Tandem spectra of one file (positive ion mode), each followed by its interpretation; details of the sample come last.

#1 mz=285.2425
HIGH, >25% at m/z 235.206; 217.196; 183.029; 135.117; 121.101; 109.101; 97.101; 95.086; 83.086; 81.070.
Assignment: Composition C17H33O3+; not identified further. (p = 1.00). Eluted at 666 s.
Annotated peaks: 81.070 = C6H9+ | 83.086 = C6H11+ | 95.086 = C7H11+ (loss of C10H22O3) | 97.101 = C7H13+ (loss of C10H20O3) | 109.101 = C8H13+ (loss of C9H20O3) | 121.101 = C9H13+ (loss of C8H20O3) | 135.117 = C10H15+ (loss of C7H18O3) | 217.196 = C16H25+ (loss of CH8O3) | 235.206 = C16H27O+ (loss of CH6O2)

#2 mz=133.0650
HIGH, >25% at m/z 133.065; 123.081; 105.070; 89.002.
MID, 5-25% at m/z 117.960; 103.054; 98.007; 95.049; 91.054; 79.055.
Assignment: C9H9O+; most likely C9H10O2 as [M+H-H2O]+. No structure assigned. Class: Benzene and substituted derivatives. This scan alone may not settle the call. (p = 0.92). Eluted at 652 s.
Chance of each structure for C9H10O2 [M+H-H2O]+: 3,5-dimethylbenzoic acid, Cc1cc(C)cc(C(=O)O)c1 33% | 4-ethylbenzoic-acid, CCc1ccc(C(=O)O)cc1 10% | 3,4-Dimethylbenzoic acid, Cc1ccc(C(=O)O)cc1C 10% | other 47%
Annotated peaks: 79.055 = C6H7+ (loss of C3H2O) | 91.054 = C7H7+ (loss of C2H2O) | 95.049 = C6H7O+ (loss of C3H2) | 103.054 = C8H7+ (loss of CH2O) | 105.070 = C8H9+ (loss of CO) | 133.065 = C9H9O+ precursor

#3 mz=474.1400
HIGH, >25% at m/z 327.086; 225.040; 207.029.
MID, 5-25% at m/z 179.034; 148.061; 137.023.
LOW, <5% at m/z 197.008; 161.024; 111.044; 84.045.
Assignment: Ion formula probably C23H24NO10+. (p = 0.82). Eluted at 600 s.
Annotated peaks: 137.023 = C7H5O3+ | 148.061 = C5H10NO4+ | 179.034 = C9H7O4+ | 197.008 = C8H5O6+ | 207.029 = C10H7O5+ | 225.040 = C10H9O6+ | 327.086 = C18H15O6+ (loss of C5H9NO4)

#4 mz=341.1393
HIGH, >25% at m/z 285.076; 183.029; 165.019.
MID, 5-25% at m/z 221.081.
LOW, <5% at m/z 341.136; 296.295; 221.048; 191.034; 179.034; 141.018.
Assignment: Likely 6-Prenylnaringenin, CC(C)=CCc1c(O)cc2c(c1O)C(=O)CC(c1ccc(O)cc1)O2 or a close isomer (C20H20O5, [M+H]+). Class: Flavonoids. (p = 0.89). Eluted at 636 s.
Chance of each structure for C20H20O5 [M+H]+: 8-Prenylnaringenin, CC(C)=CCc1c(O)cc(O)c2c1OC(c1ccc(O)cc1)CC2=O 30% | 6-Prenylnaringenin, CC(C)=CCc1c(O)cc2c(c1O)C(=O)CC(c1ccc(O)cc1)O2 21% | other 49%
Annotated peaks: 141.018 = C6H5O4+ | 165.019 = C8H5O4+ (loss of C12H16O) | 183.029 = C8H7O5+ (loss of C12H14) | 221.081 = C12H13O4+ (loss of C8H8O) | 285.076 = C16H13O5+ (loss of C4H8) | 341.136 = C20H21O5+ precursor

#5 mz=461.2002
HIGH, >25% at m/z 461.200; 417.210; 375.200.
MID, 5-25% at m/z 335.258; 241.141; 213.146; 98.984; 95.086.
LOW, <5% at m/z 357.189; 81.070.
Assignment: Ion formula probably C19H34NaO11+. (p = 0.67). Eluted at 609 s.
Annotated peaks: 81.070 = C6H9+ | 95.086 = C7H11+ | 213.146 = C10H22NaO3+ | 241.141 = C11H22NaO4+ | 357.189 = C16H30NaO7+ (loss of C3H4O4) | 375.200 = C16H32NaO8+ (loss of C3H2O3) | 417.210 = C18H34NaO9+ (loss of CO2) | 461.200 = C19H34NaO11+ precursor

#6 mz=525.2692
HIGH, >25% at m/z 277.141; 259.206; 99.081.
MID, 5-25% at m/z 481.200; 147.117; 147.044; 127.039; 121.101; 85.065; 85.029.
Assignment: Composition C27H41O10+; not identified further. (p = 0.96). Eluted at 612 s.
Annotated peaks: 85.029 = C4H5O2+ | 85.065 = C5H9O+ | 99.081 = C6H11O+ | 121.101 = C9H13+ | 127.039 = C6H7O3+ | 147.044 = C9H7O2+ | 147.117 = C11H15+ | 259.206 = C18H27O+

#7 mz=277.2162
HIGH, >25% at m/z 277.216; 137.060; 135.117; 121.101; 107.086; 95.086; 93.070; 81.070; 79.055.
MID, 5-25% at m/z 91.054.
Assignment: Composition C18H29O2+; not identified further. Class: Fatty Acyls. This scan alone may not settle the call. (p = 0.98). Eluted at 697 s.
Annotated peaks: 79.055 = C6H7+ (loss of C12H22O2) | 81.070 = C6H9+ (loss of C12H20O2) | 91.054 = C7H7+ (loss of C11H22O2) | 93.070 = C7H9+ (loss of C11H20O2) | 95.086 = C7H11+ (loss of C11H18O2) | 107.086 = C8H11+ (loss of C10H18O2) | 121.101 = C9H13+ (loss of C9H16O2) | 135.117 = C10H15+ (loss of C8H14O2) | 137.060 = C8H9O2+ (loss of C10H20) | 277.216 = C18H29O2+ precursor

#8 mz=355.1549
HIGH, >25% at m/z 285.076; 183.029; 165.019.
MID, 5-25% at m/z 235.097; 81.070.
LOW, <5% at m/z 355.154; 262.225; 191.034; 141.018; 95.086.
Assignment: [M+H]+ of C21H22O5; a weak lead is CC(C)=CCCc1c(O)cc(O)c2c1OC(c1ccc(O)cc1)CC2=O or something close to it. Class: Flavonoids. (p = 0.51). Eluted at 664 s.
Chance of each structure for C21H22O5 [M+H]+: CC(C)=CCCc1c(O)cc(O)c2c1OC(c1ccc(O)cc1)CC2=O 26% | CC(C)=CCCc1c(O)cc2c(c1O)C(=O)CC(c1ccc(O)cc1)O2 (in silico) 3% | other 71%
Annotated peaks: 81.070 = C6H9+ | 95.086 = C7H11+ | 141.018 = C6H5O4+ | 165.019 = C8H5O4+ (loss of C13H18O) | 183.029 = C8H7O5+ (loss of C13H16) | 235.097 = C13H15O4+ (loss of C8H8O) | 285.076 = C16H13O5+ (loss of C5H10) | 355.154 = C21H23O5+ precursor

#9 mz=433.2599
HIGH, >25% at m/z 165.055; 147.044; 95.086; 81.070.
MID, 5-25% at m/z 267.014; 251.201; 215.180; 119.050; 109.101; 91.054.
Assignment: C25H37O6+; most likely C25H36O6 as [M+H]+. No structure assigned. (p = 0.82). Eluted at 705 s.
Annotated peaks: 81.070 = C6H9+ | 91.054 = C7H7+ | 95.086 = C7H11+ | 109.101 = C8H13+ | 119.050 = C8H7O+ | 147.044 = C9H7O2+ | 165.055 = C9H9O3+ | 215.180 = C16H23+ | 251.201 = C16H27O2+ (loss of C9H10O4)

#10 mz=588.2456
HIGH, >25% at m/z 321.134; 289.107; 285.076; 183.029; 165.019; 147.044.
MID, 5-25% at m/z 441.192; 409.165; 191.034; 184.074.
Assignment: Tentative formulas, best first: C30H38NO11+ (score 0.51, explains 100%). Assuming C30H38NO11+: main product ions: 441.192 C25H29O7+, 409.165 C24H25O6+, 321.134 C17H21O6+, 289.107 C16H17O5+, 285.076 C16H13O5+, 191.034 C10H7O4+, 183.029 C8H7O5+, 165.019 C8H5O4+, 147.044 C9H7O2+. Eluted at 653 s.

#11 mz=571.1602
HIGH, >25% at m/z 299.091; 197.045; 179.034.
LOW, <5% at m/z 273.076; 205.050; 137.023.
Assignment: Ion formula probably C32H27O10+. (p = 0.73). Eluted at 721 s.
Annotated peaks: 179.034 = C9H7O4+ | 197.045 = C9H9O5+ | 299.091 = C17H15O5+

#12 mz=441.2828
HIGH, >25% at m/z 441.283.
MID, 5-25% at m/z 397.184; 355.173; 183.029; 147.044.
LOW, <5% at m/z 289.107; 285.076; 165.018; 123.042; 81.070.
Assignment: Low-mass fragments fit 81.070 C6H9+. Eluted at 614 s.

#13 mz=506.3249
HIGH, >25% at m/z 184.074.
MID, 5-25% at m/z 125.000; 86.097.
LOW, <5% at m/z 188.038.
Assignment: C25H49NO7P+; most likely C25H48NO7P as [M+H]+. No structure assigned. Class: Glycerophospholipids. (p = 0.95). Eluted at 689 s.
Annotated peaks: 86.097 = C5H12N+ | 125.000 = C2H6O4P+ | 184.074 = C5H15NO4P+

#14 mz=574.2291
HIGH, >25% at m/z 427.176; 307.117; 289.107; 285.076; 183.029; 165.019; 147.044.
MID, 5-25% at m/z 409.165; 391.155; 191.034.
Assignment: Tentative formulas, best first: C29H36NO11+ (score 0.71, explains 98%). Assuming C29H36NO11+: fragment formulas: 427.176 C24H27O7+, 409.165 C24H25O6+, 391.155 C24H23O5+, 307.117 C16H19O6+, 289.107 C16H17O5+, 285.076 C16H13O5+, 191.034 C10H7O4+, 183.029 C8H7O5+, 165.019 C8H5O4+, 147.044 C9H7O2+. Eluted at 615 s.

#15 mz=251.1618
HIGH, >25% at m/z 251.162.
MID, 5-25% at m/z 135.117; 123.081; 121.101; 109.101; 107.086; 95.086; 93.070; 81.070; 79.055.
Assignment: Ion formula probably C13H24NaO3+. May be an in-source fragment. (p = 0.52). Eluted at 596 s.
Annotated peaks: 79.055 = C6H7+ (loss of C7H17NaO3) | 81.070 = C6H9+ (loss of C7H15NaO3) | 93.070 = C7H9+ (loss of C6H15NaO3) | 95.086 = C7H11+ (loss of C6H13NaO3) | 107.086 = C8H11+ (loss of C5H13NaO3) | 109.101 = C8H13+ (loss of C5H11NaO3) | 121.101 = C9H13+ (loss of C4H11NaO3) | 123.081 = C8H11O+ (loss of C5H13NaO2) | 135.117 = C10H15+ (loss of C3H9NaO3) | 251.162 = C13H24NaO3+ precursor

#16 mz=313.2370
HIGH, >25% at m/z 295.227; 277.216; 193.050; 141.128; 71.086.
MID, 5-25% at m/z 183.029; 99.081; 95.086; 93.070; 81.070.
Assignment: Composition C18H33O4+; not identified further. (p = 1.00). Eluted at 627 s.
Annotated peaks: 71.086 = C5H11+ | 81.070 = C6H9+ | 93.070 = C7H9+ | 95.086 = C7H11+ | 99.081 = C6H11O+ | 141.128 = C9H17O+ (loss of C9H16O3) | 277.216 = C18H29O2+ (loss of 2 H2O) | 295.227 = C18H31O3+ (loss of H2O)

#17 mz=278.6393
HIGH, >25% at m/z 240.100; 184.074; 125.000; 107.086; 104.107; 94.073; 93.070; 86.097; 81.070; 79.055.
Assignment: Unassigned. Eluted at 683 s.

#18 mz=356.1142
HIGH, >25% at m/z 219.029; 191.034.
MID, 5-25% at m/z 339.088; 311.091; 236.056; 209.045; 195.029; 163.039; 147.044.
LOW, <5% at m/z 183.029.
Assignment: [M+H]+ of C19H17NO6; a weak lead is O=C1CCC(c2c(O)cc3c(c2O)C(=O)CC(c2ccc(O)cc2)O3)N1 or something close to it. Class: Flavonoids. (p = 0.52). Eluted at 640 s.
Chance of each structure for C19H17NO6 [M+H]+: O=C1CCC(c2c(O)cc3c(c2O)C(=O)CC(c2ccc(O)cc2)O3)N1 31% | O=C1CCC(c2c(O)cc(O)c3c2OC(c2ccc(O)cc2)CC3=O)N1 19% | other 50%
Annotated peaks: 147.044 = C9H7O2+ | 163.039 = C9H7O3+ (loss of C10H11NO3) | 183.029 = C8H7O5+ (loss of C11H11NO) | 191.034 = C10H7O4+ (loss of C9H11NO2) | 195.029 = C9H7O5+ (loss of C10H11NO) | 209.045 = C10H9O5+ (loss of C9H9NO) | 219.029 = C11H7O5+ (loss of C8H11NO) | 236.056 = C11H10NO5+ (loss of C8H8O) | 311.091 = C18H15O5+ (loss of CH3NO) | 339.088 = C19H15O6+ (loss of NH3)

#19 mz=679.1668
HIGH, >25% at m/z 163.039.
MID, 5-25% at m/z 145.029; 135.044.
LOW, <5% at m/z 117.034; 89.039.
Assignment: [M+H]+ of C34H30O15; a weak lead is O=C(C=Cc1ccc(O)c(O)c1)OC1CC(OC(=O)C=Cc2ccc(O)c(O)c2)(C(=O)O)CC(O)C1OC(=O)C=Cc1ccc(O)c(O)c1 or something close to it. (p = 0.51). Eluted at 618 s.
Chance of each structure for C34H30O15 [M+H]+: 1,3,5-Tricaffeoylquinic acid, O=C(C=Cc1ccc(O)c(O)c1)OC1CC(OC(=O)C=Cc2ccc(O)c(O)c2)(C(=O)O)CC(OC(=O)C=Cc2ccc(O)c(O)c2)C1O 25% | 3,4,5-tricaffeoylquinic acid, O=C(C=Cc1ccc(O)c(O)c1)OC1CC(O)(C(=O)O)CC(OC(=O)C=Cc2ccc(O)c(O)c2)C1OC(=O)C=Cc1ccc(O)c(O)c1 24% | O=C(C=Cc1ccc(O)c(O)c1)OC1CC(OC(=O)C=Cc2ccc(O)c(O)c2)(C(=O)O)CC(O)C1OC(=O)C=Cc1ccc(O)c(O)c1 7% | O=C(C=Cc1ccc(O)c(O)c1)OC1CCC(O)(C(=O)O)C(OC(=O)C=Cc2ccc(O)c(O)c2)C1OC(=O)C=Cc1ccc(O)c(O)c1 4% | other 40%
Annotated peaks: 117.034 = C8H5O+ | 135.044 = C8H7O2+ | 145.029 = C9H5O2+ | 163.039 = C9H7O3+

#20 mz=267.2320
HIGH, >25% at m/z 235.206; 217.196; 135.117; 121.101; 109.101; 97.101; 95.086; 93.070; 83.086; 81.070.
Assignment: Composition C17H31O2+; not identified further. (p = 1.00). Eluted at 669 s.
Annotated peaks: 81.070 = C6H9+ (loss of C11H22O2) | 83.086 = C6H11+ (loss of C11H20O2) | 93.070 = C7H9+ (loss of C10H22O2) | 95.086 = C7H11+ (loss of C10H20O2) | 97.101 = C7H13+ (loss of C10H18O2) | 109.101 = C8H13+ (loss of C9H18O2) | 121.101 = C9H13+ (loss of C8H18O2) | 135.117 = C10H15+ (loss of C7H16O2) | 217.196 = C16H25+ (loss of CH6O2) | 235.206 = C16H27O+ (loss of CH4O)

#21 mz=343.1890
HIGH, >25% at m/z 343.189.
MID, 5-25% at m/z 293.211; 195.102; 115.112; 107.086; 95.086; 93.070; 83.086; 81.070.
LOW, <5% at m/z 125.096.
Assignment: C19H28NaO4+; most likely C19H28O4 as [M+Na]+. No structure assigned. Another ion of the same compound would help confirm this. (p = 0.84). Eluted at 711 s.
Annotated peaks: 81.070 = C6H9+ | 83.086 = C6H11+ | 93.070 = C7H9+ | 95.086 = C7H11+ | 107.086 = C8H11+ | 115.112 = C7H15O+ | 125.096 = C8H13O+ | 195.102 = C11H15O3+ (loss of C8H13NaO) | 343.189 = C19H28NaO4+ precursor

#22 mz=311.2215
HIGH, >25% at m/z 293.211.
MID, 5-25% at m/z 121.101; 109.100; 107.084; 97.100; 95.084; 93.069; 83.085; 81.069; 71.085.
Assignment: C18H31O4+; most likely C18H30O4 as [M+H]+. No structure assigned. This scan alone may not settle the call. (p = 0.74). Eluted at 700 s.
Annotated peaks: 71.085 = C5H11+ | 121.101 = C9H13+ (loss of C9H18O4) | 293.211 = C18H29O3+ (loss of H2O)

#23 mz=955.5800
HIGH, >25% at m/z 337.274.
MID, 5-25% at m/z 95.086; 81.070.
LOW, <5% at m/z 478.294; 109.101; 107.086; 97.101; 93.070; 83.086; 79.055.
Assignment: Ion formula probably C46H89N2O14P2+. Class: Glycerophospholipids. (p = 0.82). Eluted at 716 s.
Annotated peaks: 81.070 = C6H9+ | 95.086 = C7H11+ | 109.101 = C8H13+ | 337.274 = C21H37O3+

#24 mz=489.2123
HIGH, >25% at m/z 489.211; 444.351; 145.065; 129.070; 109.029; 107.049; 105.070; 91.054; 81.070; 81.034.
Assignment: Low-mass fragments fit 129.070 C10H9+, 109.029 C6H5O2+, 107.049 C7H7O+, 105.070 C8H9+, 91.054 C7H7+, 81.070 C6H9+, 81.034 C5H5O+. Eluted at 620 s.

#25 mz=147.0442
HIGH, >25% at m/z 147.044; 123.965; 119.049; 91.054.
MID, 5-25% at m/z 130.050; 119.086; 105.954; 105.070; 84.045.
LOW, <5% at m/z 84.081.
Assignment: Composition C9H7O2+; not identified further. (p = 1.00). Eluted at 617 s.
Annotated peaks: 91.054 = C7H7+ (loss of C2O2) | 119.049 = C8H7O+ (loss of CO) | 147.044 = C9H7O2+ precursor

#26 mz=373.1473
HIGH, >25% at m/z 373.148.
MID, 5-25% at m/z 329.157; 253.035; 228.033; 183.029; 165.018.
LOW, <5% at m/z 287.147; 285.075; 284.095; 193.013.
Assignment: Ion formula probably C15H26NaO9+. (p = 0.79). Eluted at 599 s.
Annotated peaks: 165.018 = C8H5O4+ | 183.029 = C8H7O5+ (loss of C7H19NaO4) | 193.013 = C9H5O5+ (loss of C6H21NaO4) | 287.147 = C12H24NaO6+ (loss of C3H2O3) | 329.157 = C14H26NaO7+ (loss of CO2) | 373.148 = C15H26NaO9+ precursor

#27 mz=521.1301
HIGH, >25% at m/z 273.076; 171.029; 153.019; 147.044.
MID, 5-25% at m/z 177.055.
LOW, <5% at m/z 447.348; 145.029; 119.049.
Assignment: [M+H]+ of C24H24O13; a weak lead is O=C(O)CC(=O)OCC1OC(Oc2cc(O)c3c(c2)OC(c2ccc(O)cc2)CC3=O)C(O)C(O)C1O or something close to it. Class: Flavonoids. (p = 0.53). Eluted at 667 s.
Chance of each structure for C24H24O13 [M+H]+: O=C(O)CC(=O)OCC1OC(Oc2cc(O)c3c(c2)OC(c2ccc(O)cc2)CC3=O)C(O)C(O)C1O 34% | O=C(O)CC(=O)OCC1OC(Oc2ccc(C3CC(=O)c4c(O)cc(O)cc4O3)cc2)C(O)C(O)C1O (in silico) 4% | other 62%
Annotated peaks: 119.049 = C8H7O+ | 145.029 = C9H5O2+ | 147.044 = C9H7O2+ | 153.019 = C7H5O4+ | 171.029 = C7H7O5+ | 177.055 = C10H9O3+ | 273.076 = C15H13O5+

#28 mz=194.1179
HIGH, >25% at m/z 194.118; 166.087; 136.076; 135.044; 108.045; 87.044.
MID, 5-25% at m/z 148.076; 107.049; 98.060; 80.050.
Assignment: C11H16NO2+; most likely C11H15NO2 as [M+H]+. No structure assigned. (p = 0.85). Eluted at 647 s.
Chance of each structure: isoproterenol, CC(C)NCC(O)c1ccc(O)c(O)c1 as [M+H-H2O]+ 5% | 2-phenyl-2-(propylamino)acetic acid, CCCNC(C(=O)O)c1ccccc1 as [M+H]+ 5% | 2-phenyl-2-(propan-2-ylamino)acetic acid, CC(C)NC(C(=O)O)c1ccccc1 as [M+H]+ 3% | other 87%
Annotated peaks: 80.050 = C5H6N+ (loss of C6H10O2) | 87.044 = C4H7O2+ (loss of C7H9N) | 98.060 = C5H8NO+ (loss of C6H8O) | 107.049 = C7H7O+ (loss of C4H9NO) | 108.045 = C6H6NO+ (loss of C5H10O) | 135.044 = C8H7O2+ (loss of C3H9N) | 136.076 = C8H10NO+ (loss of C3H6O) | 148.076 = C9H10NO+ (loss of C2H6O) | 166.087 = C9H12NO2+ (loss of C2H4) | 194.118 = C11H16NO2+ precursor

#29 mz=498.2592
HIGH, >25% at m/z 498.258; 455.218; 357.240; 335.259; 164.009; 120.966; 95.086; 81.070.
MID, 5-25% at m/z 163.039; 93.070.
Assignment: Composition C23H42NNaO7P+; not identified further. Class: Glycerophospholipids. (p = 0.99). Eluted at 682 s.
Annotated peaks: 81.070 = C6H9+ | 93.070 = C7H9+ | 95.086 = C7H11+ | 163.039 = C9H7O3+ | 164.009 = C2H8NNaO4P+ | 335.259 = C21H35O3+ (loss of C2H7NNaO4P) | 357.240 = C21H34NaO3+ (loss of C2H8NO4P) | 455.218 = C21H37NaO7P+ (loss of C2H5N) | 498.258 = C23H42NNaO7P+ precursor

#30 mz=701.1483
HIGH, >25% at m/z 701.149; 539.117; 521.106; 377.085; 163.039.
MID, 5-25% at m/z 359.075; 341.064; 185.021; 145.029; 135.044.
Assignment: [M+Na]+ of C34H30O15; best candidate, uncertain: 3,4,5-tricaffeoylquinic acid, O=C(C=Cc1ccc(O)c(O)c1)OC1CC(O)(C(=O)O)CC(OC(=O)C=Cc2ccc(O)c(O)c2)C1OC(=O)C=Cc1ccc(O)c(O)c1. Class: Organooxygen compounds. (p = 0.50). Eluted at 617 s.
Chance of each structure for C34H30O15 [M+Na]+: 3,4,5-tricaffeoylquinic acid, O=C(C=Cc1ccc(O)c(O)c1)OC1CC(O)(C(=O)O)CC(OC(=O)C=Cc2ccc(O)c(O)c2)C1OC(=O)C=Cc1ccc(O)c(O)c1 50% | 1,3,5-Tricaffeoylquinic acid, O=C(C=Cc1ccc(O)c(O)c1)OC1CC(OC(=O)C=Cc2ccc(O)c(O)c2)(C(=O)O)CC(OC(=O)C=Cc2ccc(O)c(O)c2)C1O 11% | O=C(C=Cc1ccc(O)c(O)c1)OC1CC(OC(=O)C=Cc2ccc(O)c(O)c2)(C(=O)O)CC(O)C1OC(=O)C=Cc1ccc(O)c(O)c1 5% | O=C(C=Cc1ccc(O)c(O)c1)OC1CCC(O)(C(=O)O)C(OC(=O)C=Cc2ccc(O)c(O)c2)C1OC(=O)C=Cc1ccc(O)c(O)c1 5% | other 29%
Annotated peaks: 135.044 = C8H7O2+ | 145.029 = C9H5O2+ | 163.039 = C9H7O3+ | 185.021 = C9H6NaO3+ | 341.064 = C16H14NaO7+ | 359.075 = C16H16NaO8+ | 377.085 = C16H18NaO9+ | 539.117 = C25H24NaO12+ (loss of C9H6O3) | 701.149 = C34H30NaO15+ precursor

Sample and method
Sample origin: Solanum lycopersicum
Mass spectrometer: Q Exactive
Study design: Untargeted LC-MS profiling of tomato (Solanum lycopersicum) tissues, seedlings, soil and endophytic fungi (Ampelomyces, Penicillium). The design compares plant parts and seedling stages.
Sample metadata: material: Core; method: Scherzo column, positive ESI, Q Exactive; extract: methanol-water (1:1)
Dataset: Tomato Endophyte Positive Mode
